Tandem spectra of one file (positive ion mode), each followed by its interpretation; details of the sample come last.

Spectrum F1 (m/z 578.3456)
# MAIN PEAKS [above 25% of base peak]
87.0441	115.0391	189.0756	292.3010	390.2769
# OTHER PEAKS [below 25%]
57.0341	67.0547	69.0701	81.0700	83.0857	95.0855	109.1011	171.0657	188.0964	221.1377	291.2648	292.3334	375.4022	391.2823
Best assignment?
Fragment formulas: 390.2769 C20H41NO4P+, 292.3010 C20H38N+, 189.0756 C8H13O5+, 115.0391 C5H7O3+, 87.0441 C4H7O2+, 81.0700 C6H9+. Best ion formula, uncertain: C28H53NO9P+. Observed at 400 s.

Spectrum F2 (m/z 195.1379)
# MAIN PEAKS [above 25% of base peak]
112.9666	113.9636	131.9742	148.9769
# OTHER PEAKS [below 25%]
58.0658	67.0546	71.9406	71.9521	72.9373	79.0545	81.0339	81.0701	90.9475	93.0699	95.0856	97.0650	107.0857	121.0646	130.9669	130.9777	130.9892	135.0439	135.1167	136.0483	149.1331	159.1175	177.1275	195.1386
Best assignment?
Peaks explained: 135.1167 C10H15+, 93.0699 C7H9+, 81.0701 C6H9+, 67.0546 C5H7+. C12H19O2+; most likely C12H18O2 as [M+H]+. No structure assigned. Much of the strong signal is not assigned to this ion. Observed at 400 s.

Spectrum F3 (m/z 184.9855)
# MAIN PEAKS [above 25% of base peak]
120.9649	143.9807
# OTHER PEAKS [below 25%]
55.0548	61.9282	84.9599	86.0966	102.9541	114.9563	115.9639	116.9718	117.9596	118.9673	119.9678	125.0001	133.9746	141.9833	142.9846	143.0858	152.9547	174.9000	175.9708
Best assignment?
Reads as inorganic or metal-containing ion. Observed at 402 s.

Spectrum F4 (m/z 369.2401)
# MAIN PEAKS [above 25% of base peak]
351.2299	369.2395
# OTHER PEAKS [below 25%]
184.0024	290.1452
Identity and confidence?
Losses from the precursor: H2O to 351.2299. Best ion formula, uncertain: C22H34NaO3+. Observed at 403 s.

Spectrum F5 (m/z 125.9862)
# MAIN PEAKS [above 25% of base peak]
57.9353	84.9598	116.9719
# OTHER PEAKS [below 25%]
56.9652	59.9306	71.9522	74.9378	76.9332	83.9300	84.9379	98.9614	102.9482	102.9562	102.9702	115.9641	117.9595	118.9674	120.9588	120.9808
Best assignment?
Reads as inorganic or metal-containing ion. Observed at 403 s.

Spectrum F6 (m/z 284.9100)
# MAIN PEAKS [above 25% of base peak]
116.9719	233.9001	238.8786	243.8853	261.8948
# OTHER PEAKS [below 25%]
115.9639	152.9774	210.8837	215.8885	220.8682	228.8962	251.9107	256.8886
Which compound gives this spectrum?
Reads as inorganic or metal-containing ion. Observed at 403 s.

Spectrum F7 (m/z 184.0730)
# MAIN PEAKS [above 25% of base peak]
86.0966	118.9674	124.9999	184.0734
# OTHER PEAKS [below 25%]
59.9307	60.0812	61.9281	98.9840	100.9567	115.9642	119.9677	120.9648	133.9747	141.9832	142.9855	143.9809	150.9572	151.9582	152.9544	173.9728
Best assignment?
Losses from the precursor: C3H9N to 124.9999, H3PO4 to 86.0966. Assigned ions: 124.9999 C2H6O4P+, 86.0966 C5H12N+. The ion is C5H15NO4P+. May be an in-source fragment. Observed at 405 s.

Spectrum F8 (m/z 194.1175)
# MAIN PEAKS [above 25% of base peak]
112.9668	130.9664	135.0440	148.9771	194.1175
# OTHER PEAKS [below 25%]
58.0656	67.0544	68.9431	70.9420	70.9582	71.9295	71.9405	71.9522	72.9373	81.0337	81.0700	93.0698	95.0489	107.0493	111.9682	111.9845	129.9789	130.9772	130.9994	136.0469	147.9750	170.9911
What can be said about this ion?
Losses from the precursor: C3H9N to 135.0440. Fragments: 135.0440 C8H7O2+, 58.0656 C3H8N+. [M]+ of C11H16NO2; best candidate, uncertain: (4-carboxyphenyl)methyl-trimethylazanium, C[N+](C)(C)Cc1ccc(C(=O)O)cc1. Observed at 405 s.

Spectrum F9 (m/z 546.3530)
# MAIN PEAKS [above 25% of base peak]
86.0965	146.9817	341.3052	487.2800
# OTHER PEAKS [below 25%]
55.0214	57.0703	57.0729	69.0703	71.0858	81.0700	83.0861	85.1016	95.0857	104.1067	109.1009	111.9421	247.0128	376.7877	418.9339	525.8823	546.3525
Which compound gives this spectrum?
Losses from the precursor: C3H9N to 487.2800. Assigned ions: 487.2800 C23H45NaO7P+, 341.3052 C21H41O3+, 146.9817 C2H5NaO4P+, 86.0965 C5H12N+. C26H54NNaO7P+; most likely C26H54NO7P as [M+Na]+. No structure assigned. Class: Glycerophospholipids. Observed at 406 s.

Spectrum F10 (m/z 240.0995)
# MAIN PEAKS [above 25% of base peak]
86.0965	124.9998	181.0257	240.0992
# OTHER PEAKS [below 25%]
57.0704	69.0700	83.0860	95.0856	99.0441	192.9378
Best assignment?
Losses from the precursor: C3H9N to 181.0257. Fragments: 181.0257 C5H10O5P+, 124.9998 C2H6O4P+, 99.0441 C5H7O2+, 86.0965 C5H12N+, 83.0860 C6H11+, 69.0700 C5H9+. [M]+ of C8H19NO5P; a weak lead is C[N+](C)(C)CCOP(=O)(O)OCCC=O or something close to it. Class: Organic phosphoric acids and derivatives. Observed at 406 s.
Structure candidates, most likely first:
- Glycero-3-phosphocholine, C[N+](C)(C)CCOP(=O)([O-])OCC(O)CO as [M+H-H2O]+, p=0.30
- C[N+](C)(C)CCOP(=O)(O)OCCC=O as [M]+, p=0.21
- C[N+](C)(C)CCOP(=O)([O-])OCC1CO1 as [M+H]+, p=0.06
- 2-oxopropyl 2-(trimethylazaniumyl)ethyl phosphate, CC(=O)COP(=O)([O-])OCC[N+](C)(C)C as [M]+, p=0.06
- something else, p=0.37

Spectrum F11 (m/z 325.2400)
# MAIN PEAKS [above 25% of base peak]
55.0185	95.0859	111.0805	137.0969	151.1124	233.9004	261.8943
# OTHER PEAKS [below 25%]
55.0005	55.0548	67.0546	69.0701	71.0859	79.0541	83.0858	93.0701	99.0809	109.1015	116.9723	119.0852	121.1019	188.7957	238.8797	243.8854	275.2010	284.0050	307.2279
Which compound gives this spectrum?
Fragments with one fitting formula: 111.0805 C7H11O+, 109.1015 C8H13+, 99.0809 C6H11O+, 95.0859 C7H11+, 83.0858 C6H11+, 71.0859 C5H11+, 67.0546 C5H7+, 55.0185 C3H3O+. Observed at 406 s.

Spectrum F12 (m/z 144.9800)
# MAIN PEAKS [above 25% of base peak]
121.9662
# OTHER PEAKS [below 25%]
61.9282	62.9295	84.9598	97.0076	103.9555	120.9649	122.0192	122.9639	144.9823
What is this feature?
Reads as inorganic or metal-containing ion. Observed at 407 s.

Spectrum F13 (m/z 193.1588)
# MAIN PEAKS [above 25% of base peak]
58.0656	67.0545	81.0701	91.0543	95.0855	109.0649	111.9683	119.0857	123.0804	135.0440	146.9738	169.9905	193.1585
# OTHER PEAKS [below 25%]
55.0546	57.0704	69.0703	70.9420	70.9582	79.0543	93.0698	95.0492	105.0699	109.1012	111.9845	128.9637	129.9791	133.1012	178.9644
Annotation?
Fragment formulas: 123.0804 C8H11O+, 109.0649 C7H9O+, 81.0701 C6H9+. The ion is C13H21O+. Observed at 410 s.

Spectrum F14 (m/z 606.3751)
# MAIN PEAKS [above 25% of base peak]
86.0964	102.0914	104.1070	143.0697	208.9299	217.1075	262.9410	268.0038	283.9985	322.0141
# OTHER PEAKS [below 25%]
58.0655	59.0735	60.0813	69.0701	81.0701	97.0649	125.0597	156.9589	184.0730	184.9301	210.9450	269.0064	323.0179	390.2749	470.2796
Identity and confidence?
Best ion formula, uncertain: C30H57NO9P+. Class: Glycerophospholipids. This scan alone may not settle the call. Observed at 411 s.

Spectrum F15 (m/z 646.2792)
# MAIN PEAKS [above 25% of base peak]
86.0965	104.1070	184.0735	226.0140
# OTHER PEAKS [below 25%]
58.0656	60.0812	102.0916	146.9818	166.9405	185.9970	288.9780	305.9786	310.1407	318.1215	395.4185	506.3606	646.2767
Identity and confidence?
Fragments with one fitting formula: 104.1070 C5H14NO+, 102.0916 C5H12NO+, 86.0965 C5H12N+, 60.0812 C3H10N+, 58.0656 C3H8N+. Observed at 412 s.

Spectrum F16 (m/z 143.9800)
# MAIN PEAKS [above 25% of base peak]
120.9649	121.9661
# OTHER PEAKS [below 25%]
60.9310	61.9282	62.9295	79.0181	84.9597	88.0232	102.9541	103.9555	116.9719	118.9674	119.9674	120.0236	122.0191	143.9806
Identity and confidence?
Reads as inorganic or metal-containing ion. Observed at 412 s.

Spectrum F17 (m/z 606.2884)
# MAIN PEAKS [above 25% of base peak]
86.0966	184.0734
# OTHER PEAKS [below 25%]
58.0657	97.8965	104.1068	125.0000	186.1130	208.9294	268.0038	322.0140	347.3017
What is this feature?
Fragments with one fitting formula: 104.1068 C5H14NO+, 86.0966 C5H12N+. Tentative formulas, best first: C29H45NNaO11+ (91% of fragment height). Observed at 414 s.

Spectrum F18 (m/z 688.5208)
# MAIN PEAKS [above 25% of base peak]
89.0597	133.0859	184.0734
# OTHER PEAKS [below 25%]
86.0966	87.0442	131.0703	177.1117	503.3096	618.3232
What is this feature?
Fragments with one fitting formula: 133.0859 C6H13O3+, 89.0597 C4H9O2+, 87.0442 C4H7O2+. Observed at 414 s.

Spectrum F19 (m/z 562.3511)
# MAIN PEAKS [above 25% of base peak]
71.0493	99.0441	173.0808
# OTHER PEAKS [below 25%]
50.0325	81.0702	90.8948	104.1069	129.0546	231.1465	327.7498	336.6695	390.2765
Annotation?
Fragments with one fitting formula: 129.0546 C6H9O3+, 104.1069 C5H14NO+, 99.0441 C5H7O2+, 81.0702 C6H9+, 71.0493 C4H7O+. Tentative formulas, best first: C28H53NO8P+ (82% of fragment height). Observed at 415 s.

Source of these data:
Source: Mus musculus
Instrument: Q Exactive
Sex: female
Method: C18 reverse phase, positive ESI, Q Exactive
Material: uterus
Extract: methanol-water (1:1)
Data set: ABX 3D Mouse Plates 17-21
